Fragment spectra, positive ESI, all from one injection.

MsmsSpectrum(spectrum="F1", selectedIonMz=459.1913, mz_values=[115.038, 127.038, 133.102, 144.079, 145.050, 161.109, 163.060, 173.137, 179.033, 180.038, 197.045, 255.215, 273.222, 299.092, 412.320], intensity_values=[8, 11, 8, 31, 11, 4, 5, 4, 100, 6, 5, 7, 5, 27, 5], ion=["C5H7O3+", "C6H7O3+", "", "", "C6H9O4+", "", "C6H11O5+", "", "C9H7O4+", "", "C9H9O5+", "", "", "C17H15O5+", ""])
Call: C27H27N2O5+; most likely C27H26N2O5 as [M+H]+. No structure assigned. A better scan would help confirm this. Estimated probability 0.90. RT = 299 s

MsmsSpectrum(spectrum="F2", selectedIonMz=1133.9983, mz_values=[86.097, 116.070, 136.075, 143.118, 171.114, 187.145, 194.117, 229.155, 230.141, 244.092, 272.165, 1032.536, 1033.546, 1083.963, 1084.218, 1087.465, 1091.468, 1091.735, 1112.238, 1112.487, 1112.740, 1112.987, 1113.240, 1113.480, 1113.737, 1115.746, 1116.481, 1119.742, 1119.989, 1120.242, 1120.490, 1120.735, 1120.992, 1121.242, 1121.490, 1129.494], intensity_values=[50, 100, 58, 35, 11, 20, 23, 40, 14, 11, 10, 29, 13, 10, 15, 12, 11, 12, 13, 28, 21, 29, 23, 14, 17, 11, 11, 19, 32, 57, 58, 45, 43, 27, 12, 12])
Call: Low-mass fragments fit 116.070 C5H10NO2+, 86.097 C5H12N+. No confident formula. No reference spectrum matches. RT = 305 s

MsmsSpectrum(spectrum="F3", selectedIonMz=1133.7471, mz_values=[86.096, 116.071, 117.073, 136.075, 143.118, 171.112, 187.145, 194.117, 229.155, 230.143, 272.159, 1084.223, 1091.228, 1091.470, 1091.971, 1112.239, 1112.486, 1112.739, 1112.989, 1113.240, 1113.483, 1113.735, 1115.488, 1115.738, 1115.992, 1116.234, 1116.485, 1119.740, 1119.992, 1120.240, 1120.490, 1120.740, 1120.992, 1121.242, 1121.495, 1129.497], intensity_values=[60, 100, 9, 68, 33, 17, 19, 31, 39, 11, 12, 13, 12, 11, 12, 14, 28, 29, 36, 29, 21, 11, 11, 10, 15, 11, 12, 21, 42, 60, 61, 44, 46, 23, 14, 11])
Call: Mass differences fit H2O to 1115.738, HF to 1113.735. Low-mass fragments fit 143.118 C7H15N2O+, 116.071 C5H10NO2+, 86.096 C5H12N+. No confident formula. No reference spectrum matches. RT = 306 s

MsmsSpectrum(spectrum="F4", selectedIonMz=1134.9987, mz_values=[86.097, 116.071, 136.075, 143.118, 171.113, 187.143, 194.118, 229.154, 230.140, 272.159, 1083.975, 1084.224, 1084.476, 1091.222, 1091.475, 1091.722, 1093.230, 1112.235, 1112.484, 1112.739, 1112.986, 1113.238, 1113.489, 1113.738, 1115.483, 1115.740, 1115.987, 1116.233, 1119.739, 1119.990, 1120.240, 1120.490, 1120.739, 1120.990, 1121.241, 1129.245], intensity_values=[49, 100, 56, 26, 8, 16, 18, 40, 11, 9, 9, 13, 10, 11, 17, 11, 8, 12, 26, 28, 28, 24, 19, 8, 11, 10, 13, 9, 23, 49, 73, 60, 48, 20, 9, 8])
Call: Low-mass fragments fit 143.118 C7H15N2O+, 116.071 C5H10NO2+, 86.097 C5H12N+. No confident formula. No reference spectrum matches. RT = 306 s

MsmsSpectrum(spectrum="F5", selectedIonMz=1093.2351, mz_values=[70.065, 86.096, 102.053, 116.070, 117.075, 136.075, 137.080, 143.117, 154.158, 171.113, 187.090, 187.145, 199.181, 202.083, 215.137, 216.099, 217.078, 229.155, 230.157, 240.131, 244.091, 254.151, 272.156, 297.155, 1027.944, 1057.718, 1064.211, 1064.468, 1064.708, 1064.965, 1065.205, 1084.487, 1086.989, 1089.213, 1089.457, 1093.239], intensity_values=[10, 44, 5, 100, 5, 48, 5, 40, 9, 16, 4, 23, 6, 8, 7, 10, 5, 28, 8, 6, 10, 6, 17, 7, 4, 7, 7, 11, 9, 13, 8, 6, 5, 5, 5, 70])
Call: Low-mass fragments fit 154.158 C10H20N+, 116.070 C5H10NO2+, 86.096 C5H12N+, 70.065 C4H8N+. No confident formula. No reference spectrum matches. RT = 311 s

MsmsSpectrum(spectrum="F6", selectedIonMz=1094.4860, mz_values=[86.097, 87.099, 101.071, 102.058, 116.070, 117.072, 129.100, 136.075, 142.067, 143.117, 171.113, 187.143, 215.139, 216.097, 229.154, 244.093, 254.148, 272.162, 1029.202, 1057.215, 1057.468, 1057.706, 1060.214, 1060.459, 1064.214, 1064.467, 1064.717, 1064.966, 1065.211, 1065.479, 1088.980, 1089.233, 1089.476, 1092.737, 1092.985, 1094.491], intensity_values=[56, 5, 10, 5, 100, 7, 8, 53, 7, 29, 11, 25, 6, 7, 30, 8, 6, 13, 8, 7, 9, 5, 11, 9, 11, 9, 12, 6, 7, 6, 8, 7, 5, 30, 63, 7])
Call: Low-mass fragments fit 116.070 C5H10NO2+, 101.071 C4H9N2O+, 86.097 C5H12N+. No confident formula. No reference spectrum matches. RT = 312 s

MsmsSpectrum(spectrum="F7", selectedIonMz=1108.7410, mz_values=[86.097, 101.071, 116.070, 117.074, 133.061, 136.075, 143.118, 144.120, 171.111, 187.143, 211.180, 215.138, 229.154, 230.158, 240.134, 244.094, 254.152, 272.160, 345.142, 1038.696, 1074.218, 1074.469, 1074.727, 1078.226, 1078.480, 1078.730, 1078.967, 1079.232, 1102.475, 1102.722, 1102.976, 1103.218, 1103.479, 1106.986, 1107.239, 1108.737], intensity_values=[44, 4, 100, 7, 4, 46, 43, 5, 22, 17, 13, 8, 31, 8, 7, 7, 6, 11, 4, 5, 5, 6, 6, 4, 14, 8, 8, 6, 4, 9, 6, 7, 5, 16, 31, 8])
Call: Low-mass fragments fit 116.070 C5H10NO2+, 86.097 C5H12N+. No confident formula. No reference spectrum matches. RT = 318 s

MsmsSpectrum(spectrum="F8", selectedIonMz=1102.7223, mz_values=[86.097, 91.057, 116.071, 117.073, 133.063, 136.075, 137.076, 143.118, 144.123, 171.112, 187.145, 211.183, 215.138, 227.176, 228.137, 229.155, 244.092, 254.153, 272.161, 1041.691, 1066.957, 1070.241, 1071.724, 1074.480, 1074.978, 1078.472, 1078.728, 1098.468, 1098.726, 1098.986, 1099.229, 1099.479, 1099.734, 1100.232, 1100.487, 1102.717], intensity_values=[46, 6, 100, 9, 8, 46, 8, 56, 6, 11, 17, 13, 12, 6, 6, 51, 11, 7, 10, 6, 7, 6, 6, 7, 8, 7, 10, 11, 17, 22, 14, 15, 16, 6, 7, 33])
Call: Low-mass fragments fit 116.071 C5H10NO2+, 86.097 C5H12N+. No confident formula. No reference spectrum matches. RT = 318 s

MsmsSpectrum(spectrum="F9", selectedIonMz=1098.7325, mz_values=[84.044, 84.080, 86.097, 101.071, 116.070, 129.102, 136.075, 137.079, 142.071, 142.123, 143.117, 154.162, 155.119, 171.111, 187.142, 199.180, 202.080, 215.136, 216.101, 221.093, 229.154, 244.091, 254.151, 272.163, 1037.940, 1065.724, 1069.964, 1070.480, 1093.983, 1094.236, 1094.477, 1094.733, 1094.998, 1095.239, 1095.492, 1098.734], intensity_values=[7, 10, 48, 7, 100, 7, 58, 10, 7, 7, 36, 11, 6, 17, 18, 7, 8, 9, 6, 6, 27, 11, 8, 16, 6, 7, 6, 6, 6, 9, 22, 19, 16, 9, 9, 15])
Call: Low-mass fragments fit 142.123 C8H16NO+, 116.070 C5H10NO2+, 101.071 C4H9N2O+, 86.097 C5H12N+, 84.044 C4H6NO+. No confident formula. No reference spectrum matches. RT = 319 s

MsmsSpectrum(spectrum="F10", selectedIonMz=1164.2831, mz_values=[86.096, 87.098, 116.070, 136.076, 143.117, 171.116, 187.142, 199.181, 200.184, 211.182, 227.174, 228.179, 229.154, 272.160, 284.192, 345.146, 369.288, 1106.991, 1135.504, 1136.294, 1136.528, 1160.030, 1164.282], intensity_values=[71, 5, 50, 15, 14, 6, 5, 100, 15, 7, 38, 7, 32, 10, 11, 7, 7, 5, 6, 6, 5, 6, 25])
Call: Low-mass fragments fit 171.116 C13H15+, 136.076 C8H10NO+, 116.070 C5H10NO2+, 86.096 C5H12N+. No confident formula. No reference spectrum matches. RT = 321 s

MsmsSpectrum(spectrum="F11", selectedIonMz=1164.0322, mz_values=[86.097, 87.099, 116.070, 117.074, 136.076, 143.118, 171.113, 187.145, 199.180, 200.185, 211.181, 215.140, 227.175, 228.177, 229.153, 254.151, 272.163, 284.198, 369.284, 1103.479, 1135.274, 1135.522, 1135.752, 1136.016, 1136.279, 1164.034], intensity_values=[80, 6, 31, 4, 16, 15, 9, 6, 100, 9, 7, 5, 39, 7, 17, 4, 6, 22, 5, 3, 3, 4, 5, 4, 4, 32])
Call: Low-mass fragments fit 136.076 C8H10NO+, 116.070 C5H10NO2+, 86.097 C5H12N+. No confident formula. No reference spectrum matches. RT = 322 s

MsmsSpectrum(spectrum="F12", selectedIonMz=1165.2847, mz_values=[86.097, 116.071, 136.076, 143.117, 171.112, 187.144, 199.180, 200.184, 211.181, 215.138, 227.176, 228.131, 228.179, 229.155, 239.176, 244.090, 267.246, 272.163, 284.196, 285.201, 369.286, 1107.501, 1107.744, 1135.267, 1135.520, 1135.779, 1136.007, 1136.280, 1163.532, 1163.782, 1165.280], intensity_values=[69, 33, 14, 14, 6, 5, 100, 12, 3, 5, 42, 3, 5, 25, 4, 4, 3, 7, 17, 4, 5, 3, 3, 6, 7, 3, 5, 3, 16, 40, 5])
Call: Low-mass fragments fit 136.076 C8H10NO+, 116.071 C5H10NO2+, 86.097 C5H12N+. No confident formula. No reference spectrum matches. RT = 322 s

MsmsSpectrum(spectrum="F13", selectedIonMz=238.1441, mz_values=[108.081, 109.065, 119.085, 121.087, 136.112, 137.095, 137.115, 148.075, 150.087, 150.127, 162.092, 178.123, 179.125, 238.144], intensity_values=[4, 15, 6, 5, 32, 6, 4, 25, 3, 7, 4, 100, 9, 9], ion=["C7H10N+", "C7H9O+", "C9H11+", "", "C9H14N+", "C9H13O+", "", "C9H10NO+ loss of C4H10O2", "", "C10H16N+ loss of C3H4O3", "", "C11H16NO+ loss of C2H4O2", "", "precursor"])
Call: C13H20NO3+; most likely C13H19NO3 as [M+H]+. No structure assigned. Estimated probability 0.88. RT = 327 s

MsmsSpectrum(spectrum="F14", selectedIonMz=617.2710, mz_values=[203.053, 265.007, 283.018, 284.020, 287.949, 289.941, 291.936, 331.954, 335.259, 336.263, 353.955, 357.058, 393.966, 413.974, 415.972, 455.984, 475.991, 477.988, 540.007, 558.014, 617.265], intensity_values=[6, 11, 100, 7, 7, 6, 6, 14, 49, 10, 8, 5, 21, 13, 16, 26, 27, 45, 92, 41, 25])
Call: C27H47NaO12P+; most likely C27H47O12P as [M+Na]+. No structure assigned. Much of the strong signal is not assigned to this ion. RT = 368 s

MsmsSpectrum(spectrum="F15", selectedIonMz=309.1121, mz_values=[160.015, 161.060, 175.039, 176.042, 178.027, 309.113], intensity_values=[15, 15, 100, 9, 10, 3], ion=["", "C10H9O2+", "C10H7O3+", "", "", "precursor"])
Call: Best ion formula, uncertain: C19H17O4+. Estimated probability 0.65. RT = 378 s.
Candidates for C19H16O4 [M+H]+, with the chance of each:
O-Methylpongamol, COC(=CC(=O)c1ccc2occc2c1OC)c1ccccc1, p=0.19
COc1ccc(C=CC(=O)c2ccc3occc3c2OC)cc1 (in silico), p=0.11
something else, p=0.70

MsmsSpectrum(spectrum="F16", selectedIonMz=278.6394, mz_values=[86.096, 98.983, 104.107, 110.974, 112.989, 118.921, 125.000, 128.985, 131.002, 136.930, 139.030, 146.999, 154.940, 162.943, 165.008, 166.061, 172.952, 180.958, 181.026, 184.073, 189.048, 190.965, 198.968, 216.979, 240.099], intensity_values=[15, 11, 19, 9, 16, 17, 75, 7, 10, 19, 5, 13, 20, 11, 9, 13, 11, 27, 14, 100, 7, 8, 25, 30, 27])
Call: No confident formula. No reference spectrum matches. RT = 383 s

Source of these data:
Source given for the study: food metagenome
Instrument: maXis
Method: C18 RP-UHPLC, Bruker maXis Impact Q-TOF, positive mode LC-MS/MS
Extract: ethanol
Material: food and beverage
Project: Global Foodomics dataset 3500
Accession: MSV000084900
